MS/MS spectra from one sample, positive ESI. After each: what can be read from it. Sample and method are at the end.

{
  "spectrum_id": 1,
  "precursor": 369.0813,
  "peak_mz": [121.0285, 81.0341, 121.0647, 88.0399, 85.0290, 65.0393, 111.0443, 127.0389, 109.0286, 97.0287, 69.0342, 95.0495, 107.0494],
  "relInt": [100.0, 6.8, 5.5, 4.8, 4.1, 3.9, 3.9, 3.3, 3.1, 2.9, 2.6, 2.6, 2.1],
  "ann": ["C7H5O2+", "C5H5O+", "C8H9O+", "", "C4H5O2+", "", "", "", "", "", "", "", ""]
}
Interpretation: Tentative composition C16H17O10+. Confidence 0.90. Energy setting: 27.5.

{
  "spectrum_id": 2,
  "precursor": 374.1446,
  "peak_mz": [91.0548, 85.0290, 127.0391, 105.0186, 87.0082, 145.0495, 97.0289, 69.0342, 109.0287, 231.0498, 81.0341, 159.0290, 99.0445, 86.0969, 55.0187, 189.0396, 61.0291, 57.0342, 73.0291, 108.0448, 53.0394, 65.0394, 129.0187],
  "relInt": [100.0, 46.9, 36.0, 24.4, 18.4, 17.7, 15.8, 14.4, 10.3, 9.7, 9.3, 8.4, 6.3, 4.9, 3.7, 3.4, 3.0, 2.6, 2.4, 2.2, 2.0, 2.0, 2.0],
  "ann": ["C7H7+", "C4H5O2+", "C6H7O3+", "C3H5O4+", "C3H3O3+", "C6H9O4+", "C5H5O2+", "C4H5O+", "C6H5O2+", "C9H11O7+", "C5H5O+", "C6H7O5+", "C5H7O2+", "", "", "", "", "", "", "", "", "", ""]
}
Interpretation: Tentatively O=C(O)CC(=O)OCC1OC(OCc2ccccc2)C(O)C(O)C1O or a related isomer (C16H20O9, [M+NH4]+). Confidence 0.56. Energy setting: 27.5.
Structure candidates for C16H20O9 [M+NH4]+, most likely first: O=C(O)CC(=O)OCC1OC(OCc2ccccc2)C(O)C(O)C1O 0.56 | other 0.44

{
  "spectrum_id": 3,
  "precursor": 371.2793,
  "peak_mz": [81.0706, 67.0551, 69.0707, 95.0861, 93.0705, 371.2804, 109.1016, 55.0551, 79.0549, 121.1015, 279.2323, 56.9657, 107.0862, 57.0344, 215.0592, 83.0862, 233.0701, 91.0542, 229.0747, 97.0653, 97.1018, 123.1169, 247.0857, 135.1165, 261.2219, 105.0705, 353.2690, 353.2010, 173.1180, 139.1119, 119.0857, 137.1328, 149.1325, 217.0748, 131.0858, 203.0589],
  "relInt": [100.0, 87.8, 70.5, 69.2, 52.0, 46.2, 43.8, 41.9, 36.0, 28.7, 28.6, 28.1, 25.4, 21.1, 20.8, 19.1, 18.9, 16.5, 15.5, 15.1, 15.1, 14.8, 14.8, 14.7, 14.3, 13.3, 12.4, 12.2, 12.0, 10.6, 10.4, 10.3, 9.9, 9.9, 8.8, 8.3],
  "ann": ["C6H9+", "C5H7+", "C5H9+", "C7H11+", "C7H9+", "C21H39O5+ precursor", "C8H13+", "C4H7+", "C6H7+", "C9H13+", "C18H31O2+", "", "C8H11+", "C3H5O+", "", "C6H11+", "", "C7H7+", "", "C6H9O+", "C7H13+", "C9H15+", "", "C10H15+", "C18H29O+", "C8H9+", "C21H37O4+", "", "C9H17O3+", "C9H15O+", "C9H11+", "C10H17+", "C11H17+", "", "C10H11+", ""]
}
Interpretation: Ion formula C21H39O5+; adduct and structure open. Confidence 0.99. Energy setting: 27.5.

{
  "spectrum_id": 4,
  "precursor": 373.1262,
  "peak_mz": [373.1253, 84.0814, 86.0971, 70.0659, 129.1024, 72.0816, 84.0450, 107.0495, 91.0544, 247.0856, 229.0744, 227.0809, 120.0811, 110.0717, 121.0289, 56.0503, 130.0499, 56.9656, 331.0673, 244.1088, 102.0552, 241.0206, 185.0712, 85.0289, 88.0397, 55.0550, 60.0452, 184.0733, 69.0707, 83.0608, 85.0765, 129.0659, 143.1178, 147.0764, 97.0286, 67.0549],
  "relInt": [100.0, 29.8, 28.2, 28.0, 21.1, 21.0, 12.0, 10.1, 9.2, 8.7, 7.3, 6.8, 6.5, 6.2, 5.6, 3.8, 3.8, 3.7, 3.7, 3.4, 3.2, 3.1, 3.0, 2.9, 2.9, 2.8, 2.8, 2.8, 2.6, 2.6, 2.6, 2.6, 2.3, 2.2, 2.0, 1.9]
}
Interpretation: Low-mass fragments fit 147.0764 C5H11N2O3+, 143.1178 C7H15N2O+, 130.0499 C5H8NO3+, 129.1024 C6H13N2O+, 129.0659 C5H9N2O2+, 120.0811 C8H10N+, 110.0717 C5H8N3+, 107.0495 C7H7O+, 102.0552 C4H8NO2+, 97.0286 C5H5O2+, 91.0544 C7H7+, 88.0397 C3H6NO2+, 86.0971 C5H12N+, 85.0765 C4H9N2+, 85.0289 C4H5O2+, 84.0814 C5H10N+, 84.0450 C4H6NO+, 83.0608 C4H7N2+. Often a marker: 120.0811 (phenylalanine immonium), 110.0717 (histidine immonium), 91.0544 (benzyl or tropylium); isomers are possible. No formula scored well. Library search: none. Energy setting: 27.5.

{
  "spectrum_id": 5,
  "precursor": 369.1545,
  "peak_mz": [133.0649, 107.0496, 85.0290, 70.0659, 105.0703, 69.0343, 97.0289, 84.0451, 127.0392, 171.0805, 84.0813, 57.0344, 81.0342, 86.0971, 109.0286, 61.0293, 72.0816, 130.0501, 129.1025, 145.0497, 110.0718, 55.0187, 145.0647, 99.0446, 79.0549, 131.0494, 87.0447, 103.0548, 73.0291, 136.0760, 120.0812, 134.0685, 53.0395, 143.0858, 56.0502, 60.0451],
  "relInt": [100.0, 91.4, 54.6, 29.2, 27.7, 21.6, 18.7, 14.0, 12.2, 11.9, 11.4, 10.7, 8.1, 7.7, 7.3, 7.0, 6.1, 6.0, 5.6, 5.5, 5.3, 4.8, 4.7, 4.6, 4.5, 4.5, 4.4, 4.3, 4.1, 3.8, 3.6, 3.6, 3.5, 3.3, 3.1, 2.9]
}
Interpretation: Low-mass fragments fit 171.0805 C12H11O+, 145.0497 C6H9O4+, 130.0501 C5H8NO3+, 129.1025 C6H13N2O+, 127.0392 C6H7O3+, 110.0718 C5H8N3+, 109.0286 C6H5O2+, 107.0496 C7H7O+, 105.0703 C8H9+, 97.0289 C5H5O2+, 86.0971 C5H12N+, 85.0290 C4H5O2+, 84.0813 C5H10N+, 84.0451 C4H6NO+, 81.0342 C5H5O+. No formula scored well. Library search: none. Energy setting: 27.5.

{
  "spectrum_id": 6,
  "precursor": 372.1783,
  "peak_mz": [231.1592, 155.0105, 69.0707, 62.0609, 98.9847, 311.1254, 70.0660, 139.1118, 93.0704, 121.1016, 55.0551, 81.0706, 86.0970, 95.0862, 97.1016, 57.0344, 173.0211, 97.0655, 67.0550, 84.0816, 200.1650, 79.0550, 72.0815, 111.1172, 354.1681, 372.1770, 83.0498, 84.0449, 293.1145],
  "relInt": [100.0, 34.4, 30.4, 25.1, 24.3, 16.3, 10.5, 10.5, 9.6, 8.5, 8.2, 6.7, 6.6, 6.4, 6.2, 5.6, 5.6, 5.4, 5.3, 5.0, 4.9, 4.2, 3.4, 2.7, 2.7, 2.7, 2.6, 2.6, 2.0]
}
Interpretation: Neutral losses: C2H8NO4P to 231.1592. Low-mass fragments fit 139.1118 C9H15O+, 121.1016 C9H13+, 97.1016 C7H13+, 97.0655 C6H9O+, 95.0862 C7H11+, 93.0704 C7H9+, 86.0970 C5H12N+. No formula scored well. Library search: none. Energy setting: 27.5.

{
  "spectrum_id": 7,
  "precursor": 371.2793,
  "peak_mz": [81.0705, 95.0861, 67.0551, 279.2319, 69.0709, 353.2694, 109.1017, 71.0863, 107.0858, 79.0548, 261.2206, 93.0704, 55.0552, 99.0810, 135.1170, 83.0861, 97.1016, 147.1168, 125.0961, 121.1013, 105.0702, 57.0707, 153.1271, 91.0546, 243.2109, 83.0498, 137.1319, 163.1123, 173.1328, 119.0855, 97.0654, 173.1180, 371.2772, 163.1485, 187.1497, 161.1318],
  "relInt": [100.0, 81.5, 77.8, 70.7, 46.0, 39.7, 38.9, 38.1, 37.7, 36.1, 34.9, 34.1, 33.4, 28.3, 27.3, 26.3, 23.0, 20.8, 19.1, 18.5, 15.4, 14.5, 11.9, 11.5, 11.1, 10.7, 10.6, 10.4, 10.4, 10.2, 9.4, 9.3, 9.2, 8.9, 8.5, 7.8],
  "ann": ["C6H9+", "C7H11+", "C5H7+", "C18H31O2+", "C5H9+", "C21H37O4+", "C8H13+", "C5H11+", "C8H11+", "C6H7+", "", "C7H9+", "C4H7+", "C6H11O+", "C10H15+", "C6H11+", "C7H13+", "C11H15+", "C8H13O+", "C9H13+", "C8H9+", "C4H9+", "C10H17O+", "C7H7+", "C18H27+", "C5H7O+", "C10H17+", "C11H15O+", "C13H17+", "C9H11+", "C6H9O+", "C9H17O3+", "C21H39O5+ precursor", "C12H19+", "", ""]
}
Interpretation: Ion C21H39O5+, likely [M+H]+ of C21H38O5; structure open. Confidence 0.71. Energy setting: 27.5.

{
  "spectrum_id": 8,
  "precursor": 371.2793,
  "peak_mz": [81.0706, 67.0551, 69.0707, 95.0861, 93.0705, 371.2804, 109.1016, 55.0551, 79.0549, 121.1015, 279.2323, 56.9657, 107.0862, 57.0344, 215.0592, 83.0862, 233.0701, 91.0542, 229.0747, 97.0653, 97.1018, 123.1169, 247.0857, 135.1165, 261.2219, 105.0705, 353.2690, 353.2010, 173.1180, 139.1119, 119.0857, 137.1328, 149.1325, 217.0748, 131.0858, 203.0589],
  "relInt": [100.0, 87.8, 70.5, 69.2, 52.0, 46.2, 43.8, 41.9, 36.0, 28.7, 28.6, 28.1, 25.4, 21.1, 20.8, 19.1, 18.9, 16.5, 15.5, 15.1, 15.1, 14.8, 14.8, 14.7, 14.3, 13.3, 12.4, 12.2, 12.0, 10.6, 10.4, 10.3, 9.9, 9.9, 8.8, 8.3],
  "ann": ["C6H9+", "C5H7+", "C5H9+", "C7H11+", "C7H9+", "C21H39O5+ precursor", "C8H13+", "C4H7+", "C6H7+", "C9H13+", "C18H31O2+", "", "C8H11+", "C3H5O+", "", "C6H11+", "", "C7H7+", "", "C6H9O+", "C7H13+", "C9H15+", "", "C10H15+", "C18H29O+", "C8H9+", "C21H37O4+", "", "C9H17O3+", "C9H15O+", "C9H11+", "C10H17+", "C11H17+", "", "C10H11+", ""]
}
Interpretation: Ion formula C21H39O5+; adduct and structure open. Confidence 0.99. Energy setting: 27.5.

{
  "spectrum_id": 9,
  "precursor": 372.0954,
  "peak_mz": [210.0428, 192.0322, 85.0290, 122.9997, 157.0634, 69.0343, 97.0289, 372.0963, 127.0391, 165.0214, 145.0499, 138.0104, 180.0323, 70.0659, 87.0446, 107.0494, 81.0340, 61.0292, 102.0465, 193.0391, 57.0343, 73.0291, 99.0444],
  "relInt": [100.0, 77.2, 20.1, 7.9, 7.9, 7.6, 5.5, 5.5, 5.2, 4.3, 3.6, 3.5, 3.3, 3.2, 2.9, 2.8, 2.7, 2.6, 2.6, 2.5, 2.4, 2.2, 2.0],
  "ann": ["C9H9ClN3O+", "C9H7ClN3+", "C4H5O2+", "C7H4Cl+", "", "C4H5O+", "C5H5O2+", "C15H19ClN3O6+ precursor", "C6H7O3+", "C8H6ClN2+", "", "", "", "", "", "", "", "", "", "", "", "", ""]
}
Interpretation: Ion C15H19ClN3O6+, likely [M+H]+ of C15H18ClN3O6; structure open. Confidence 0.77. Energy setting: 27.5.

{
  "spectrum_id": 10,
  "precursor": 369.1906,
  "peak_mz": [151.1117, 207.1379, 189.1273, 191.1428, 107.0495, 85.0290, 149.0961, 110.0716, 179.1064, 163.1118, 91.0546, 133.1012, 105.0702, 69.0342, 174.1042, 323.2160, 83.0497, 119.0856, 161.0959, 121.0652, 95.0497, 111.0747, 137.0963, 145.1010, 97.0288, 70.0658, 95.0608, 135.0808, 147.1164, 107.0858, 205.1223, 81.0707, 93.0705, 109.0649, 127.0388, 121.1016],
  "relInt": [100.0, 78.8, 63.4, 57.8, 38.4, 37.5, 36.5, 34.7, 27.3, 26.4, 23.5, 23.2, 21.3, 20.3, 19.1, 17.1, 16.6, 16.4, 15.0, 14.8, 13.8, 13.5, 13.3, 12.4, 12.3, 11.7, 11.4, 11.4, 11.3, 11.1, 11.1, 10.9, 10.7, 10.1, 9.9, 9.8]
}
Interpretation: Neutral losses: C6H10O5 to 207.1379, C6H12O6 to 189.1273. Low-mass fragments fit 163.1118 C11H15O+, 151.1117 C10H15O+, 149.0961 C10H13O+, 137.0963 C9H13O+, 135.0808 C9H11O+, 133.1012 C10H13+, 121.1016 C9H13+, 121.0652 C8H9O+, 119.0856 C9H11+, 110.0716 C5H8N3+, 109.0649 C7H9O+, 107.0858 C8H11+, 107.0495 C7H7O+, 105.0702 C8H9+, 97.0288 C5H5O2+, 95.0608 C5H7N2+, 95.0497 C6H7O+, 93.0705 C7H9+, 91.0546 C7H7+, 85.0290 C4H5O2+, 83.0497 C5H7O+, 70.0658 C4H8N+. Often a marker: 110.0716 (histidine immonium), 91.0546 (benzyl or tropylium); isomers are possible. No formula scored well. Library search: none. Energy setting: 27.5.

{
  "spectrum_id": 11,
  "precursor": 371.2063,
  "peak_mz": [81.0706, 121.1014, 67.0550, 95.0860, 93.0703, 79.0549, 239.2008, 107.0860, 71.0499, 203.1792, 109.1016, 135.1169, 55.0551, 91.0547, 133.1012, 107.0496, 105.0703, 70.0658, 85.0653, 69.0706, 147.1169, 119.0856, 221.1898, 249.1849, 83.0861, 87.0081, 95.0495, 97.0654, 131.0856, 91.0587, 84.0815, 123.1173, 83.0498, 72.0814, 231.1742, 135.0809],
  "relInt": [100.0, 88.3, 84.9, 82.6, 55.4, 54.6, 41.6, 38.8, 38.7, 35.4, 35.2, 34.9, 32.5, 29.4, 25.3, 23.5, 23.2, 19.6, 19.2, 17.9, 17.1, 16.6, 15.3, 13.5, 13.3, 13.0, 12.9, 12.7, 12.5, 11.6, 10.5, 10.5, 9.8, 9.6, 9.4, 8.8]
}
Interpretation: Low-mass fragments fit 147.1169 C11H15+, 135.1169 C10H15+, 135.0809 C9H11O+, 133.1012 C10H13+, 131.0856 C10H11+, 123.1173 C9H15+, 121.1014 C9H13+, 119.0856 C9H11+, 109.1016 C8H13+, 107.0860 C8H11+, 107.0496 C7H7O+, 105.0703 C8H9+, 97.0654 C6H9O+, 95.0860 C7H11+, 95.0495 C6H7O+, 93.0703 C7H9+, 91.0547 C7H7+, 87.0081 C3H3O3+, 85.0653 C5H9O+, 84.0815 C5H10N+, 83.0861 C6H11+, 83.0498 C5H7O+, 81.0706 C6H9+, 79.0549 C6H7+, 72.0814 C4H10N+, 70.0658 C4H8N+, 69.0706 C5H9+. Often a marker: 91.0547 (benzyl or tropylium), 70.0658 (proline immonium); isomers are possible. No formula scored well. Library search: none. Energy setting: 27.5.

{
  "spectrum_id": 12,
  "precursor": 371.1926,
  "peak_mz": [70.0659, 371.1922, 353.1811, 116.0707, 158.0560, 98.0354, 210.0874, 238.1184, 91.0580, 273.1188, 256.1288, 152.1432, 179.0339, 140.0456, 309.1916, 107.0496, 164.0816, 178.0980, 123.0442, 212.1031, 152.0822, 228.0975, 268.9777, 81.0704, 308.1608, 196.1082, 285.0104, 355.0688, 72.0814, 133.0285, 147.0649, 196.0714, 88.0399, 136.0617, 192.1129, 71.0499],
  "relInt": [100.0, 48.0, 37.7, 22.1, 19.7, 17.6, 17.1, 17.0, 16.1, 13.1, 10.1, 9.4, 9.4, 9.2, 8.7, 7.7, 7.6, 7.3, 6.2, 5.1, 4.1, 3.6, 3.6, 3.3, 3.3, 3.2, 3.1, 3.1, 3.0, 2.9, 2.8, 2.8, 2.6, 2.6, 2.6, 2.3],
  "ann": ["C4H8N+", "C16H27N4O6+ precursor", "", "C5H10NO2+", "C5H8N3O3+", "C3H4N3O+", "C9H12N3O3+", "C11H16N3O3+", "", "", "", "C10H18N+", "C9H7O4+", "C5H6N3O2+", "", "C7H7O+", "C8H10N3O+", "C9H12N3O+", "C7H7O2+", "C9H14N3O3+", "C7H10N3O+", "", "", "", "", "", "", "", "", "", "", "", "", "", "", ""]
}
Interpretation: Tentative composition C16H27N4O6+. Confidence 0.77. Energy setting: 27.5.

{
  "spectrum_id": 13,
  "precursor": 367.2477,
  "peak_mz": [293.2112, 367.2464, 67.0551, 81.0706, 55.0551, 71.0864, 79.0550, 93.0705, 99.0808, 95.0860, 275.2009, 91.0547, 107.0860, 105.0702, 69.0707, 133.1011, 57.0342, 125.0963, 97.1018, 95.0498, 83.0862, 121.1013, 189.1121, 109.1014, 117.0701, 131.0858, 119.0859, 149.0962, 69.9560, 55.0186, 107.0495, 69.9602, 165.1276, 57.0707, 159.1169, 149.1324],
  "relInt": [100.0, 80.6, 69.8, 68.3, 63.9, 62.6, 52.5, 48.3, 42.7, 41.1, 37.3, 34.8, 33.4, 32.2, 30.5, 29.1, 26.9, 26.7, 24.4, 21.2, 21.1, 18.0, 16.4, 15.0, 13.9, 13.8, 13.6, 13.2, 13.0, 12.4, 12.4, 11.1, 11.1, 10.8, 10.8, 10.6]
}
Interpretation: Low-mass fragments fit 165.1276 C11H17O+, 159.1169 C12H15+, 149.1324 C11H17+, 149.0962 C10H13O+, 133.1011 C10H13+, 131.0858 C10H11+, 125.0963 C8H13O+, 121.1013 C9H13+, 119.0859 C9H11+, 117.0701 C9H9+, 109.1014 C8H13+, 107.0860 C8H11+, 107.0495 C7H7O+, 105.0702 C8H9+, 99.0808 C6H11O+, 97.1018 C7H13+, 95.0860 C7H11+, 95.0498 C6H7O+, 93.0705 C7H9+, 91.0547 C7H7+, 83.0862 C6H11+, 81.0706 C6H9+. Often a marker: 91.0547 (benzyl or tropylium); isomers are possible. No formula scored well. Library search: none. Energy setting: 27.5.

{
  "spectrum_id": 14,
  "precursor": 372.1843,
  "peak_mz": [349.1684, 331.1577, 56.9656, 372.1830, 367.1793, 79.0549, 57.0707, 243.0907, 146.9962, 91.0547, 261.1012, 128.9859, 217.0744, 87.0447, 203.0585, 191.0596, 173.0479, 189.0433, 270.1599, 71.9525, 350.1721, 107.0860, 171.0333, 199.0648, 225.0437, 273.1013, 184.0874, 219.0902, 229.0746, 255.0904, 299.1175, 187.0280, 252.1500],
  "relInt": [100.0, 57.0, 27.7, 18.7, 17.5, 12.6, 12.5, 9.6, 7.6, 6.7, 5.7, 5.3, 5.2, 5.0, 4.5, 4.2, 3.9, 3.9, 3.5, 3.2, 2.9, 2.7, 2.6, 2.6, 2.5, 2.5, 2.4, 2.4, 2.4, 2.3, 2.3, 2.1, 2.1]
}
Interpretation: Low-mass fragments fit 91.0547 C7H7+, 79.0549 C6H7+. No formula scored well. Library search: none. Energy setting: 27.5.

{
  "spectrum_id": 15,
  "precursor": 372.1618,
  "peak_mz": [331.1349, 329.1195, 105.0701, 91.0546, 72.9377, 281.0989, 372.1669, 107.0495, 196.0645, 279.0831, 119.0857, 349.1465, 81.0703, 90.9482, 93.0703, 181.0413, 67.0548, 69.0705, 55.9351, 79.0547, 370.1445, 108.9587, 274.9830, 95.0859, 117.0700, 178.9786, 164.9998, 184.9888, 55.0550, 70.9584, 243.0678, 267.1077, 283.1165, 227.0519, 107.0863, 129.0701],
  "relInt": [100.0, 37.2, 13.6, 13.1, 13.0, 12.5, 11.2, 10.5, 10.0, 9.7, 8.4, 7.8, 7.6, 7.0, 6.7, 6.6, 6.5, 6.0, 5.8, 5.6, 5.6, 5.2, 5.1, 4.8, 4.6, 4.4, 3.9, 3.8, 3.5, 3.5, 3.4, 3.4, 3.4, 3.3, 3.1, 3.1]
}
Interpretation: Neutral losses: C3H9NO2 to 281.0989. Low-mass fragments fit 119.0857 C9H11+, 107.0495 C7H7O+, 105.0701 C8H9+, 93.0703 C7H9+, 91.0546 C7H7+, 81.0703 C6H9+, 79.0547 C6H7+, 69.0705 C5H9+, 67.0548 C5H7+. No formula scored well. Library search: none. Energy setting: 27.5.

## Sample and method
Organism listed for the study: Cucurbita moschata
Instrument: Q Exactive
Title: Reference metabolome of Cucurbita moschata, several tissues, redundant spectra removed
